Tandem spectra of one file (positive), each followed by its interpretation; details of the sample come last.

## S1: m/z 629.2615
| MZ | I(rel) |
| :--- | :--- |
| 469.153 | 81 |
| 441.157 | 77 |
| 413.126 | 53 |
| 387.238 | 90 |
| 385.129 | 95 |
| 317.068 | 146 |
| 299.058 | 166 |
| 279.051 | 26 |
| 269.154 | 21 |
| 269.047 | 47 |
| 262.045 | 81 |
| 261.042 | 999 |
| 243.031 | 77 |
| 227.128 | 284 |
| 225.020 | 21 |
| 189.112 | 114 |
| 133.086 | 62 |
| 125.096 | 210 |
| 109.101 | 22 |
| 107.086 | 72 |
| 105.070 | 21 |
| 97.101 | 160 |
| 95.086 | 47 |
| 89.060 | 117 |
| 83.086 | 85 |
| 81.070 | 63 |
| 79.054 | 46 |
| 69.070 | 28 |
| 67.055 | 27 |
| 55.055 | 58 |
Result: Small ions: 133.086 C6H13O3+, 125.096 C8H13O+, 107.086 C8H11+, 97.101 C7H13+, 89.060 C4H9O2+, 83.086 C6H11+, 81.070 C6H9+, 55.055 C4H7+. No formula scored well. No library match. It comes off at 329 s.

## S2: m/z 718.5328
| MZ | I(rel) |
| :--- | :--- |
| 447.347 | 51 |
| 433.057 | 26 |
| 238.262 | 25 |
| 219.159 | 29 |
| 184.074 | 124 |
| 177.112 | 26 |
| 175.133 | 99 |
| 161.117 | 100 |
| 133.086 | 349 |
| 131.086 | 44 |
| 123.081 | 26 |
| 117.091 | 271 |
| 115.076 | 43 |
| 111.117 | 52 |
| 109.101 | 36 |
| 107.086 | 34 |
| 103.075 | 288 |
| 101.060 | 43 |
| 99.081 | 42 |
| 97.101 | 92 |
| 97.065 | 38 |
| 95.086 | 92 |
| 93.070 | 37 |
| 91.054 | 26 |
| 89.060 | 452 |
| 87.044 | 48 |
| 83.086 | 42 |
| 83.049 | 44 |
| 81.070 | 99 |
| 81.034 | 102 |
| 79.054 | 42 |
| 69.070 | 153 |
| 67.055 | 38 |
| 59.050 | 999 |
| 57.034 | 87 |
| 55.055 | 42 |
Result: Tentative composition C35H76NO13+. This scan alone may not settle the call. It comes off at 330 s.
Structure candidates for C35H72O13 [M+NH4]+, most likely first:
CCCCCCCCCCCOCCOCCOCCOCCOCCOCCOCCOCCOCCOCCOCCOCCO 15%
other 85%
Peaks:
55.055 = C4H7+
57.034 = C3H5O+
59.050 = C3H7O+
69.070 = C5H9+
79.054 = C6H7+
81.034 = C5H5O+
81.070 = C6H9+
83.049 = C5H7O+
83.086 = C6H11+
87.044 = C4H7O2+
89.060 = C4H9O2+
95.086 = C7H11+
97.101 = C7H13+
99.081 = C6H11O+
101.060 = C5H9O2+
103.075 = C5H11O2+
111.117 = C8H15+
115.076 = C6H11O2+
117.091 = C6H13O2+
131.086 = C10H11+
133.086 = C6H13O3+
161.117 = C8H17O3+
175.133 = C9H19O3+
184.074 = C9H12O4+•

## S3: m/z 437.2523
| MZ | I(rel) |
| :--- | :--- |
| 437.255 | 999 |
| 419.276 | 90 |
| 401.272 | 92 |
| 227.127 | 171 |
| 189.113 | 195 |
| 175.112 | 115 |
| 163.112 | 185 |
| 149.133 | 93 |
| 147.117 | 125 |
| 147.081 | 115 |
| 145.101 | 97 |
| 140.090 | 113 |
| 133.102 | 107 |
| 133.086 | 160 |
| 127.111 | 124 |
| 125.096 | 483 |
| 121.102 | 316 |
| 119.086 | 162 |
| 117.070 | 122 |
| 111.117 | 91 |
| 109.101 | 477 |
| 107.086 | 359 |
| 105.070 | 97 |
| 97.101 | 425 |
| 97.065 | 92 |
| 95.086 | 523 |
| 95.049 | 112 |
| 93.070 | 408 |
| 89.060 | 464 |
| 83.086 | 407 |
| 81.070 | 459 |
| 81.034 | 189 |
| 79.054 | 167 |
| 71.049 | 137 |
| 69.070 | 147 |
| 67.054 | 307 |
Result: Tentative formulas, best first: C24H37O7+ (score 0.78, explains 100%). If right, neutral C24H36O7, [M+H]+. Under C24H37O7+: main product ions: 227.127 C12H19O4+, 189.113 C9H17O4+, 175.112 C12H15O+, 163.112 C11H15O+, 149.133 C11H17+, 147.117 C11H15+, 147.081 C10H11O+, 145.101 C11H13+, 133.102 C10H13+, 127.111 C8H15O+, 125.096 C8H13O+, 121.102 C9H13+, 119.086 C9H11+, 117.070 C9H9+, 111.117 C8H15+, 109.101 C8H13+, 107.086 C8H11+, 105.070 C8H9+, 97.101 C7H13+, 97.065 C6H9O+, 95.086 C7H11+, 95.049 C6H7O+, 93.070 C7H9+, 83.086 C6H11+, 81.070 C6H9+, 81.034 C5H5O+, 79.054 C6H7+, 71.049 C4H7O+, 69.070 C5H9+, 67.054 C5H7+. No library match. It comes off at 331 s.

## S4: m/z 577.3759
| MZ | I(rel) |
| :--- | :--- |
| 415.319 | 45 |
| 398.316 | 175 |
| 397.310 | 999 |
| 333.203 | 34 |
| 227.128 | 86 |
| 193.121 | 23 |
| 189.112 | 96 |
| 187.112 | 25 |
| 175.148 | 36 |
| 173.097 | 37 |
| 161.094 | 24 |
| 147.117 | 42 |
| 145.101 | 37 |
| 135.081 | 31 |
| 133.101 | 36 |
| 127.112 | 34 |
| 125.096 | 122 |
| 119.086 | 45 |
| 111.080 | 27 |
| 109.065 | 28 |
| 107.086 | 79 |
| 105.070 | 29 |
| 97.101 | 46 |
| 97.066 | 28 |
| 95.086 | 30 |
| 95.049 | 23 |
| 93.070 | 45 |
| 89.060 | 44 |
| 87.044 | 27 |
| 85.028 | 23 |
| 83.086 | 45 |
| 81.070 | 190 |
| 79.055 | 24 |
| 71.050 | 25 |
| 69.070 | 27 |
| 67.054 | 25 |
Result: Small ions: 125.096 C8H13O+, 107.086 C8H11+, 81.070 C6H9+. No formula scored well. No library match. It comes off at 331 s.

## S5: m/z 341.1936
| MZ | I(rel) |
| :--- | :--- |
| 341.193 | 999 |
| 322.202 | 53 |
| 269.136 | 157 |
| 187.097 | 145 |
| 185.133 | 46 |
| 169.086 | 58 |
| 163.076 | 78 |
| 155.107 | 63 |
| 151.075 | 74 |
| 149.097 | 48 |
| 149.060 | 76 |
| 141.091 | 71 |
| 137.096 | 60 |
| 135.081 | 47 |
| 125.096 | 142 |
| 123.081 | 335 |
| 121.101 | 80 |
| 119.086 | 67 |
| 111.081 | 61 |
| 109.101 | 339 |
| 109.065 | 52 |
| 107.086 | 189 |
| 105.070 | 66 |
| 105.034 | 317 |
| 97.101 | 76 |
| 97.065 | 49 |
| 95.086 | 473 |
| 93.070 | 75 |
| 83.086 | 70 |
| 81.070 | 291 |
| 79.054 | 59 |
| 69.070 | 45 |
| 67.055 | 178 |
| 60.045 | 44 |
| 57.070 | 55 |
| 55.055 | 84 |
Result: C16H30NaO6+; most likely C16H30O6 as [M+Na]+. No structure assigned. It comes off at 332 s.
Peaks:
55.055 = C4H7+
57.070 = C4H9+
67.055 = C5H7+
69.070 = C5H9+
79.054 = C6H7+
81.070 = C6H9+
83.086 = C6H11+
93.070 = C7H9+
95.086 = C7H11+
97.065 = C6H9O+
97.101 = C7H13+
105.034 = C7H5O+
105.070 = C8H9+
107.086 = C8H11+
109.065 = C7H9O+
109.101 = C8H13+
111.081 = C7H11O+
119.086 = C9H11+
121.101 = C9H13+
123.081 = C8H11O+
125.096 = C8H13O+
135.081 = C9H11O+
137.096 = C9H13O+
141.091 = C8H13O2+
149.060 = C9H9O2+
149.097 = C10H13O+
151.075 = C9H11O2+
155.107 = C9H15O2+
163.076 = C10H11O2+
169.086 = C9H13O3+
185.133 = C14H17+
187.097 = C9H15O4+
269.136 = C12H22NaO5+ (C4H8O lost)
341.193 = C16H30NaO6+ precursor

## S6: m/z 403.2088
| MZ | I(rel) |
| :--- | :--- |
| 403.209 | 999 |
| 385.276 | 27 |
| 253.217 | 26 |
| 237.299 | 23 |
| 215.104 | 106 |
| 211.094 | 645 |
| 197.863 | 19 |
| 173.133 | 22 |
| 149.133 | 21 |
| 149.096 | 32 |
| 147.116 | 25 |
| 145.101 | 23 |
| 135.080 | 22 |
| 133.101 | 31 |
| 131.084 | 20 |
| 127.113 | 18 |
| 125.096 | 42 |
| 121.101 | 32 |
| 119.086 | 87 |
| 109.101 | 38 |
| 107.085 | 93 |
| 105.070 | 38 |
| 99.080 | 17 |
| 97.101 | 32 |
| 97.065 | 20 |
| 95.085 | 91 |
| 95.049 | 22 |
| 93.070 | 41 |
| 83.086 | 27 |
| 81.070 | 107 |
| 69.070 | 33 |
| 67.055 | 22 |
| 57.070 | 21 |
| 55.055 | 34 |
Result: C21H32NaO6+; most likely C21H32O6 as [M+Na]+. No structure assigned. It comes off at 333 s.
Peaks:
55.055 = C4H7+
69.070 = C5H9+
81.070 = C6H9+
83.086 = C6H11+
93.070 = C7H9+
95.085 = C7H11+
97.101 = C7H13+
105.070 = C8H9+
107.085 = C8H11+
109.101 = C8H13+
119.086 = C9H11+
121.101 = C9H13+
125.096 = C8H13O+
133.101 = C10H13+
149.096 = C10H13O+
211.094 = C9H16NaO4+
215.104 = C12H16NaO2+
403.209 = C21H32NaO6+ precursor

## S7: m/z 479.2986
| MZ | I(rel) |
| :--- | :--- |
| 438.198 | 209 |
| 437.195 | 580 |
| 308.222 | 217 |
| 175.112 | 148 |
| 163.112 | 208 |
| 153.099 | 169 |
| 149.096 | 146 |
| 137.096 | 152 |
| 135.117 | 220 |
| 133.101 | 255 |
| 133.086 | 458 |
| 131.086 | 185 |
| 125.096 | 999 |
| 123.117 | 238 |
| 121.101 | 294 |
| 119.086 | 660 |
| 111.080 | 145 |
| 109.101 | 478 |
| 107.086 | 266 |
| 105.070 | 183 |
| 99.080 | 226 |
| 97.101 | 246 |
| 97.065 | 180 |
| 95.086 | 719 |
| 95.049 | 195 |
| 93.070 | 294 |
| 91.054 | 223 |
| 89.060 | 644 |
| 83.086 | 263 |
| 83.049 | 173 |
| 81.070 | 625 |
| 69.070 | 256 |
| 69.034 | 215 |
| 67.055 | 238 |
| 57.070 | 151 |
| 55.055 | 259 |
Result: Small ions: 163.112 C11H15O+, 149.096 C10H13O+, 137.096 C9H13O+, 135.117 C10H15+, 133.101 C10H13+, 133.086 C6H13O3+, 131.086 C10H11+, 125.096 C8H13O+, 123.117 C9H15+, 121.101 C9H13+, 119.086 C9H11+, 111.080 C7H11O+, 109.101 C8H13+, 107.086 C8H11+, 105.070 C8H9+, 99.080 C6H11O+, 97.101 C7H13+, 97.065 C6H9O+, 95.086 C7H11+, 95.049 C6H7O+, 93.070 C7H9+, 91.054 C7H7+, 89.060 C4H9O2+, 83.086 C6H11+, 83.049 C5H7O+, 81.070 C6H9+, 69.070 C5H9+, 69.034 C4H5O+, 67.055 C5H7+, 57.070 C4H9+, 55.055 C4H7+. No formula scored well. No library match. It comes off at 333 s.

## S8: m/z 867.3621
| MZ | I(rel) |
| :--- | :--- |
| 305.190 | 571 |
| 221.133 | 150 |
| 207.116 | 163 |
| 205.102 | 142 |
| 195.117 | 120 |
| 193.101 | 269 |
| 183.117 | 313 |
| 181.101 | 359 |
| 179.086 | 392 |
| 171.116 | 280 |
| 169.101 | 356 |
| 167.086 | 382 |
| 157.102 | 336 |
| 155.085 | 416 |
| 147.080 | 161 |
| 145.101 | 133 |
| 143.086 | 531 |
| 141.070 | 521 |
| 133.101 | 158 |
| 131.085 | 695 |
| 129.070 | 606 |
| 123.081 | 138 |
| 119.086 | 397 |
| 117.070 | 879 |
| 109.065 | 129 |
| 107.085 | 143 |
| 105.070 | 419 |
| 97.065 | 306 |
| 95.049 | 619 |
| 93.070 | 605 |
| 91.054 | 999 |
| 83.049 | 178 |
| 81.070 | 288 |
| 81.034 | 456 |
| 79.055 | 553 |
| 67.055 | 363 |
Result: Small ions: 171.116 C13H15+, 169.101 C13H13+, 157.102 C12H13+, 155.085 C12H11+, 145.101 C11H13+, 143.086 C11H11+, 141.070 C11H9+, 133.101 C10H13+, 131.085 C10H11+, 129.070 C10H9+, 123.081 C8H11O+, 119.086 C9H11+, 117.070 C9H9+, 109.065 C7H9O+, 107.085 C8H11+, 105.070 C8H9+, 97.065 C6H9O+, 95.049 C6H7O+, 93.070 C7H9+, 91.054 C7H7+, 83.049 C5H7O+, 81.070 C6H9+, 81.034 C5H5O+, 79.055 C6H7+, 67.055 C5H7+. No formula scored well. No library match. It comes off at 334 s.

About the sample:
Acquired on: Q Exactive
Sample: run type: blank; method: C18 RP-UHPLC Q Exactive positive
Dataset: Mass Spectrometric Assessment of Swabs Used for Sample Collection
